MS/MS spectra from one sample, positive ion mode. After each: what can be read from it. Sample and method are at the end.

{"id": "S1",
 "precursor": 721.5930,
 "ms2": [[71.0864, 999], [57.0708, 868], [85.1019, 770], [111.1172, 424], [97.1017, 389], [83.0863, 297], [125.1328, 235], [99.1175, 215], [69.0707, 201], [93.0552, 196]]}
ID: By mass alone: 125.1328 C9H17+, 111.1172 C8H15+, 99.1175 C7H15+, 97.1017 C7H13+, 93.0552 C3H9O3+, 85.1019 C6H13+, 83.0863 C6H11+. tR 2367 s.

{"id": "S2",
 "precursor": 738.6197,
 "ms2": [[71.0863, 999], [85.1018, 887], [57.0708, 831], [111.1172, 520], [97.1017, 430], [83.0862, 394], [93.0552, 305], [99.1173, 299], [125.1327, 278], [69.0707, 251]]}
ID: By mass alone: 125.1327 C9H17+, 111.1172 C8H15+, 99.1173 C7H15+, 97.1017 C7H13+, 93.0552 C3H9O3+, 85.1018 C6H13+, 83.0862 C6H11+, 71.0863 C5H11+, 69.0707 C5H9+. tR 2363 s.

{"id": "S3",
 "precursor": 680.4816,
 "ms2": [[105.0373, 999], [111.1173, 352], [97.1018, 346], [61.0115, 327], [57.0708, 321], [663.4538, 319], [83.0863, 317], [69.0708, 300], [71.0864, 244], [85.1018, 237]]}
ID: The ion is C42H67NO4P+. This ion alone may not settle the call. Confidence 0.91. tR 2343 s.
Peaks:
57.0708 C4H9+
69.0708 C5H9+
71.0864 C5H11+
83.0863 C6H11+
85.1018 C6H13+
97.1018 C7H13+
111.1173 C8H15+

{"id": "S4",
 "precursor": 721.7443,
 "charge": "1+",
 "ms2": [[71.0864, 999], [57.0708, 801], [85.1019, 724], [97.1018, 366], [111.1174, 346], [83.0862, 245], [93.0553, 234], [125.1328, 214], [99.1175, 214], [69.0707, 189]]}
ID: By mass alone: 125.1328 C9H17+, 111.1174 C8H15+, 99.1175 C7H15+, 97.1018 C7H13+, 93.0553 C3H9O3+, 85.1019 C6H13+, 83.0862 C6H11+. tR 2365 s.

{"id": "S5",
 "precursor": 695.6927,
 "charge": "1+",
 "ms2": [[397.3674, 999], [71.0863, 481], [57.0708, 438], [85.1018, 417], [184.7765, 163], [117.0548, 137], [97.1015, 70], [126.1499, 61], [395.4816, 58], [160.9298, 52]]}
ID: Best ion formula, uncertain: C45H91O4+. This ion alone may not settle the call. Confidence 0.89. tR 2320 s.
Peaks:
57.0708 C4H9+
71.0863 C5H11+
85.1018 C6H13+
97.1015 C7H13+
117.0548 C5H9O3+

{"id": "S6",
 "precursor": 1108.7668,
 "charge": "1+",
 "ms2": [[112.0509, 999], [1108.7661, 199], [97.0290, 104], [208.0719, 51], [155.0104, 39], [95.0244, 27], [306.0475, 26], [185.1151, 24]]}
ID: By mass alone: 112.0509 C4H6N3O+, 97.0290 C5H5O2+. tR 2405 s.

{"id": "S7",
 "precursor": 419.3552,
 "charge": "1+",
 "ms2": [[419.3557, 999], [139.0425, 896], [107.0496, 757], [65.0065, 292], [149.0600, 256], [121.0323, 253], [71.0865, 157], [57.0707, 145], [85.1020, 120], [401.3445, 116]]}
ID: By mass alone: 107.0496 C7H7O+, 85.1020 C6H13+. tR 2331 s.

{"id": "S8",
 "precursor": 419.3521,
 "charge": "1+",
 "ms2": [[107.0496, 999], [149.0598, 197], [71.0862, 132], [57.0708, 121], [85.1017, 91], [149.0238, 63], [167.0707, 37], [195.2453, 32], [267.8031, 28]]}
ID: Likely formula C27H46O3 ([M+H]+, ion C27H47O3+). Likely class: Fatty Acyls. Confidence 0.99. tR 2413 s.
Chance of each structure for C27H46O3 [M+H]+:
0.29 octadecyl 3-(4-hydroxyphenyl)propanoate, CCCCCCCCCCCCCCCCCCOC(=O)CCc1ccc(O)cc1
0.71 not listed
Peaks:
57.0708 C4H9+
71.0862 C5H11+
85.1017 C6H13+
107.0496 C7H7O+
149.0598 C9H9O2+

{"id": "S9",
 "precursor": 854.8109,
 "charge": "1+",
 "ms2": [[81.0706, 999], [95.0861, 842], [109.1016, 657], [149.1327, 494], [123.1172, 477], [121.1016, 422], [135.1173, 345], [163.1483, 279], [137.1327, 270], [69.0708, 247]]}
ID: By mass alone: 149.1327 C11H17+, 137.1327 C10H17+, 135.1173 C10H15+, 123.1172 C9H15+, 121.1016 C9H13+, 109.1016 C8H13+, 95.0861 C7H11+, 81.0706 C6H9+. tR 2411 s.

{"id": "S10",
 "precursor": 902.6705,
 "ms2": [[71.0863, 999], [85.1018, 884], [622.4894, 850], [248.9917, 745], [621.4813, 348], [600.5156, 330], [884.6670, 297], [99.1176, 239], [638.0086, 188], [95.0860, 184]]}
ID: By mass alone: 99.1176 C7H15+, 95.0860 C7H11+, 85.1018 C6H13+, 71.0863 C5H11+. tR 2338 s.

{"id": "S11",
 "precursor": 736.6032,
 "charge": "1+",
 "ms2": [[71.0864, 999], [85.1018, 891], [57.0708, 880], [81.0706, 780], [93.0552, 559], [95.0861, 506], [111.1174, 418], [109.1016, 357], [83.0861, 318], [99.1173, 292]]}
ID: Likely formula C51H74O2 ([M+NH4]+, ion C51H78NO2+). Likely class: Prenol lipids. A better scan would help confirm this. Confidence 0.83. tR 2301 s.
Chance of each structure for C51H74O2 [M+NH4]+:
0.10 Menaquinone MK-8(VIII-H2), CC(=CCCC(C)=CCCC(C)=CCCC(C)=CCC1=C(C)C(=O)c2ccccc2C1=O)CCC=C(C)CCC=C(C)CCC=C(C)CCCC(C)C
0.03 CC(=CCCC(C)=CCCC(C)CCCC(C)=CCC1=C(C)C(=O)c2ccccc2C1=O)CCC=C(C)CCC=C(C)CCC1C(C)=CCCC1(C)C
0.87 not listed
Peaks:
57.0708 C4H9+
71.0864 C5H11+
81.0706 C6H9+
83.0861 C6H11+
85.1018 C6H13+
95.0861 C7H11+
99.1173 C7H15+
109.1016 C8H13+
111.1174 C8H15+

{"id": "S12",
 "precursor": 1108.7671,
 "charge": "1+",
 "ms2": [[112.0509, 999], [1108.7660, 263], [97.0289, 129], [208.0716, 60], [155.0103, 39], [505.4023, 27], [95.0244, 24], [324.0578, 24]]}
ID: By mass alone: 112.0509 C4H6N3O+, 97.0289 C5H5O2+. tR 2307 s.

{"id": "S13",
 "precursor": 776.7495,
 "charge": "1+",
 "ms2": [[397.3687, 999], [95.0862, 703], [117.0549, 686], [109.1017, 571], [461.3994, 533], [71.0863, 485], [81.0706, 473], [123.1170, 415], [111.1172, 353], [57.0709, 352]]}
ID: By mass alone: 123.1170 C9H15+, 117.0549 C5H9O3+, 111.1172 C8H15+, 109.1017 C8H13+, 95.0862 C7H11+, 81.0706 C6H9+, 71.0863 C5H11+. tR 2364 s.

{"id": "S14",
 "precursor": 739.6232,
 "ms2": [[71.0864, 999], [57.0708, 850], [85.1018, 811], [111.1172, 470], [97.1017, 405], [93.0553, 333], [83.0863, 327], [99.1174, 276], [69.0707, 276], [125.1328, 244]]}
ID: By mass alone: 125.1328 C9H17+, 111.1172 C8H15+, 99.1174 C7H15+, 97.1017 C7H13+, 93.0553 C3H9O3+, 85.1018 C6H13+, 83.0863 C6H11+, 71.0864 C5H11+. tR 2368 s.

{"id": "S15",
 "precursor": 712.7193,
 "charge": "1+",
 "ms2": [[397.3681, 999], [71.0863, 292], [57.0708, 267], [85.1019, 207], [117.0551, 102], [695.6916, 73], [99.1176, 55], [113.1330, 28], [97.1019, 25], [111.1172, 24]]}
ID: The ion is C45H94NO4+. Much of the strong signal is not assigned to this ion. tR 2317 s.

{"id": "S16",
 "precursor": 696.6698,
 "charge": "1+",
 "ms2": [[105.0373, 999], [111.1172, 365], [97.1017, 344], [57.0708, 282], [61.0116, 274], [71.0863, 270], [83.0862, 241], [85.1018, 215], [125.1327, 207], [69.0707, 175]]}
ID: By mass alone: 125.1327 C9H17+, 111.1172 C8H15+, 97.1017 C7H13+, 85.1018 C6H13+, 83.0862 C6H11+, 71.0863 C5H11+. tR 2342 s.

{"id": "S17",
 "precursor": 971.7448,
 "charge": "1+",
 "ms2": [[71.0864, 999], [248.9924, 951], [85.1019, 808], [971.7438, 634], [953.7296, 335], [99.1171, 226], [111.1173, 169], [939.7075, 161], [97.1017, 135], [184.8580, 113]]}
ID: By mass alone: 111.1173 C8H15+, 99.1171 C7H15+, 97.1017 C7H13+, 85.1019 C6H13+. tR 2373 s.

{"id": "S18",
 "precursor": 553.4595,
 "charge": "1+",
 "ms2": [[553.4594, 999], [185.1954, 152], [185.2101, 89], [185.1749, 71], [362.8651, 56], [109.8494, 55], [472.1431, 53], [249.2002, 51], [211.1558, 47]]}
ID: The ion is C35H62NaO3+. This ion alone may not settle the call. tR 2402 s.

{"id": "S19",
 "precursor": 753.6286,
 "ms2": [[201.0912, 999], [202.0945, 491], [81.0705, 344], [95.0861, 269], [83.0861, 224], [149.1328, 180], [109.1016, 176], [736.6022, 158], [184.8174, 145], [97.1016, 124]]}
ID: By mass alone: 149.1328 C11H17+, 109.1016 C8H13+, 97.1016 C7H13+, 95.0861 C7H11+, 83.0861 C6H11+, 81.0705 C6H9+. tR 2411 s.

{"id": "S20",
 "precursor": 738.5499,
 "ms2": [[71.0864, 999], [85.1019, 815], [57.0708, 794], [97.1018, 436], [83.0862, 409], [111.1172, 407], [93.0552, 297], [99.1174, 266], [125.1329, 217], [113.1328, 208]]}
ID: By mass alone: 125.1329 C9H17+, 113.1328 C8H17+, 111.1172 C8H15+, 99.1174 C7H15+, 97.1018 C7H13+, 93.0552 C3H9O3+, 85.1019 C6H13+, 83.0862 C6H11+. tR 2361 s.

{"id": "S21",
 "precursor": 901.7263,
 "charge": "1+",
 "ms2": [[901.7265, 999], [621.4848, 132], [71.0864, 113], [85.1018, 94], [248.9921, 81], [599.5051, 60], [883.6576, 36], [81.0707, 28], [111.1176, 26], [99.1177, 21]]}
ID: The ion is C57H98NaO6+. Likely class: Glycerolipids. Confidence 1.00. tR 2338 s.
Peaks:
71.0864 C5H11+
81.0707 C6H9+
85.1018 C6H13+
99.1177 C7H15+
111.1176 C8H15+
901.7265 C57H98NaO6+ (precursor)

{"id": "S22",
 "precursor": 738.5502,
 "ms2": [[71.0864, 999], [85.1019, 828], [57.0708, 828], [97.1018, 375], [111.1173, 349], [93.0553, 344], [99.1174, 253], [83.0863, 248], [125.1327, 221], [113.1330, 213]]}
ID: By mass alone: 125.1327 C9H17+, 113.1330 C8H17+, 111.1173 C8H15+, 99.1174 C7H15+, 97.1018 C7H13+, 93.0553 C3H9O3+, 85.1019 C6H13+, 83.0863 C6H11+. tR 2390 s.

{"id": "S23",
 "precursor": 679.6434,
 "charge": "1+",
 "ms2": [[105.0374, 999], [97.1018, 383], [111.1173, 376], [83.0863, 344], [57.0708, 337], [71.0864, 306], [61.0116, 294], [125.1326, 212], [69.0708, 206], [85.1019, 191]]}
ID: By mass alone: 111.1173 C8H15+, 97.1018 C7H13+, 85.1019 C6H13+, 83.0863 C6H11+. Ranked ion formulas (unconfirmed): C44H87O2S+ (55% of fragment height). tR 2342 s.

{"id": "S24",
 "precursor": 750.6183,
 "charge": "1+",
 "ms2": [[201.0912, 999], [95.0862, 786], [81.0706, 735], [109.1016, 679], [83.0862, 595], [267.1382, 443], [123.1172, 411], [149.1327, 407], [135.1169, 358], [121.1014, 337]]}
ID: Likely formula C52H76O2 ([M+NH4]+, ion C52H80NO2+). Likely class: Prenol lipids. Confidence 0.76. tR 2408 s.
Chance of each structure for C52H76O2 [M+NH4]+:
0.11 Methylmenaquinone MMK-8(VIII-H2), CC(=CCCC(C)=CCCC(C)=CCCC(C)=CCC1=C(C)C(=O)c2c(C)cccc2C1=O)CCC=C(C)CCC=C(C)CCC=C(C)CCCC(C)C
0.89 not listed
Peaks:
81.0706 C6H9+
83.0862 C6H11+
95.0862 C7H11+
109.1016 C8H13+
121.1014 C9H13+
123.1172 C9H15+
135.1169 C10H15+
149.1327 C11H17+
201.0912 C13H13O2+

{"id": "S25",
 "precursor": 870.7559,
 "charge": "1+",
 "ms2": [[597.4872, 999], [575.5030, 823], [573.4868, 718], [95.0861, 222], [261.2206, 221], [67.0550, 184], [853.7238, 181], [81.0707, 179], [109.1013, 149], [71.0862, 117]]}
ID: The ion is C55H100NO6+. tR 2347 s.

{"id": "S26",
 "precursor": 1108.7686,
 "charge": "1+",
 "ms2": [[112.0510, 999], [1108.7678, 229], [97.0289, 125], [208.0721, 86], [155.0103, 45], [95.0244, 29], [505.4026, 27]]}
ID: By mass alone: 112.0510 C4H6N3O+, 97.0289 C5H5O2+. tR 2351 s.

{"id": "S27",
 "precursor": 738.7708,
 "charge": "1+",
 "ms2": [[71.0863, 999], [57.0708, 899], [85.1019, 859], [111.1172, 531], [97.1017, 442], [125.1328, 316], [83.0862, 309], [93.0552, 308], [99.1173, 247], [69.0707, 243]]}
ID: By mass alone: 125.1328 C9H17+, 111.1172 C8H15+, 99.1173 C7H15+, 97.1017 C7H13+, 93.0552 C3H9O3+, 85.1019 C6H13+, 83.0862 C6H11+, 71.0863 C5H11+. tR 2362 s.

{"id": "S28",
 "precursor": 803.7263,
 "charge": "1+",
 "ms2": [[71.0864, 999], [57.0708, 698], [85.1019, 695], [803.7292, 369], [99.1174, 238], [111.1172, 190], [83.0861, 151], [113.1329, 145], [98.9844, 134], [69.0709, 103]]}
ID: Best ion formula, uncertain: C48H100O6P+. Confidence 0.56. tR 2352 s.
Peaks:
57.0708 C4H9+
69.0709 C5H9+
71.0864 C5H11+
83.0861 C6H11+
85.1019 C6H13+
98.9844 H4O4P+
99.1174 C7H15+
111.1172 C8H15+
113.1329 C8H17+
803.7292 C48H100O6P+ (precursor)

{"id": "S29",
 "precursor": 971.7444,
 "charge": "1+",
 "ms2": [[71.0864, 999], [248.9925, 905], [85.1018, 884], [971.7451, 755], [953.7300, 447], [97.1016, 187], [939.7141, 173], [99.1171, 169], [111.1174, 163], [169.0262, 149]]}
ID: By mass alone: 111.1174 C8H15+, 99.1171 C7H15+, 97.1016 C7H13+, 85.1018 C6H13+, 71.0864 C5H11+. tR 2307 s.

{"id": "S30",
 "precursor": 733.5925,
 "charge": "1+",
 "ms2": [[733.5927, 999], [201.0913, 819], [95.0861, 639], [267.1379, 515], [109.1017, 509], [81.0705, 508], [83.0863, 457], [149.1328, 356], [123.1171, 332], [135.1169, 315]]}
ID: Likely formula C52H76O2 ([M+H]+, ion C52H77O2+). Likely class: Prenol lipids. Confidence 0.73. tR 2406 s.
Peaks:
81.0705 C6H9+
83.0863 C6H11+
95.0861 C7H11+
109.1017 C8H13+
123.1171 C9H15+
135.1169 C10H15+
149.1328 C11H17+
201.0913 C13H13O2+
733.5927 C52H77O2+ (precursor)

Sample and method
Source: Halapricum desulfurican
Acquired on: Q Exactive
Sample metadata: material: archaeal cells, intact polar lipids; strain: HSR12-1
Project: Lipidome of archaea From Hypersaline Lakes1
